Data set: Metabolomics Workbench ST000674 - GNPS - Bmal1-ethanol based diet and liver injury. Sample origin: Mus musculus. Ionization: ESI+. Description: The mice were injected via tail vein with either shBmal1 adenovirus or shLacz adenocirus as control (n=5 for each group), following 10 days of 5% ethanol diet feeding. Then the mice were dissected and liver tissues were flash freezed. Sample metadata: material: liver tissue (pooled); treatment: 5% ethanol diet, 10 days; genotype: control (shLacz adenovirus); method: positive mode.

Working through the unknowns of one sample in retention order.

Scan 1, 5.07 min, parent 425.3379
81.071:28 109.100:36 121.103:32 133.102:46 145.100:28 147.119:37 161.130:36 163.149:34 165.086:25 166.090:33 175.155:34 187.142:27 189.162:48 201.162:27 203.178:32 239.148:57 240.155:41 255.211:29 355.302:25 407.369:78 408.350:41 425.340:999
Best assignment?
Small ions: 163.149 C12H19+, 133.102 C10H13+.

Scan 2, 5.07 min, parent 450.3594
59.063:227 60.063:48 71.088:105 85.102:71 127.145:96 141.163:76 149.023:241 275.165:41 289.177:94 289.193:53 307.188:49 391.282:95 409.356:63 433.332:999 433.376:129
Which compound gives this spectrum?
Candidate ion formulas, none certain: C27H48NO4+ (score 0.30, explains 38%). Small ions: 141.163 C10H21+, 85.102 C6H13+.

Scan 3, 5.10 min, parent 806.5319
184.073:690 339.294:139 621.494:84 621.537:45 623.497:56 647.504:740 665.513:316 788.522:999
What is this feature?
Best ion formula, uncertain: C45H77NO9P+. Class: Glycerophospholipids.
Annotated peaks: m/z 184.073 C5H15NO4P+ | m/z 339.294 C24H37N+• | m/z 621.537 C39H74O3P+ | m/z 788.522 C45H75NO8P+ (H2O lost)

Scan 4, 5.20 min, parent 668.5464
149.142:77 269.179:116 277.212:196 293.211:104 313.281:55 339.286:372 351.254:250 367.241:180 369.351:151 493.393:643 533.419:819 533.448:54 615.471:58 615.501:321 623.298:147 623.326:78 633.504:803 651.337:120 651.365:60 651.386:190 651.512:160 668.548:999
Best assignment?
Best ion formula, uncertain: C39H74NO7+. This spectrum alone may not be enough to confirm it.

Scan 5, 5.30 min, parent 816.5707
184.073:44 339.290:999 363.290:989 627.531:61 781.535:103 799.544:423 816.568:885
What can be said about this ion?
Mass differences fit NH3 to 799.544, H2O + NH3 to 781.535.

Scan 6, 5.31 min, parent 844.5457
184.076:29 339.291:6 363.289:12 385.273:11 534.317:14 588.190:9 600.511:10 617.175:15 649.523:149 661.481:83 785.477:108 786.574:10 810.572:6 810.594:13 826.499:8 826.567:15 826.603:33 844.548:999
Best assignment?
Best ion formula, uncertain: C46H80NNaO9P+.
Annotated peaks: m/z 184.076 C12H10NO+ | m/z 339.291 C21H39O3+ | m/z 785.477 C43H71NaO9P+ (C3H9N lost) | m/z 844.548 C46H80NNaO9P+ precursor

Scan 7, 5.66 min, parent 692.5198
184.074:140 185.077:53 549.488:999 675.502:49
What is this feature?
Likely formula C37H71O8P ([M+NH4]+, ion C37H75NO8P+). Class: Glycerophospholipids.
Possible structures for C37H71O8P [M+NH4]+ (probability): CCCCCCCCC=CCCCCCCCC(=O)OC(COC(=O)CCCCCCCCCCCCC)COP(=O)(O)OCC, p=0.18 | CCCCCCC=CCCCCCCCC(=O)OC(COC(=O)CCCCCCCCCCCCCCC)COP(=O)(O)OCC, p=0.15 | CCCCCCCC=CCCCCCCCC(=O)OC(COC(=O)CCCCCCCCCCCCCC)COP(=O)(O)OCC, p=0.08 | CCCCCCCCC=CCCCCCCCCCC(=O)OC(COC(=O)CCCCCCCCCCC)COP(=O)(O)OCC, p=0.04 | CCCCCC=CCCCCCCCC(=O)OC(COC(=O)CCCCCCCCCCCCCCCC)COP(=O)(O)OCC, p=0.04 | none of these, p=0.51
Annotated peaks: m/z 184.074 C5H15NO4P+ | m/z 549.488 C35H65O4+ | m/z 675.502 C37H72O8P+ (NH3 lost)

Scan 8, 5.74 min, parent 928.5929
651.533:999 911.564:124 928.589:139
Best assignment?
A weak lead: PI 40:6, C49H83O13P, [M+NH4]+.
Annotated peaks: m/z 911.564 C49H84O13P+ (NH3 lost) | m/z 928.589 C49H87NO13P+ precursor
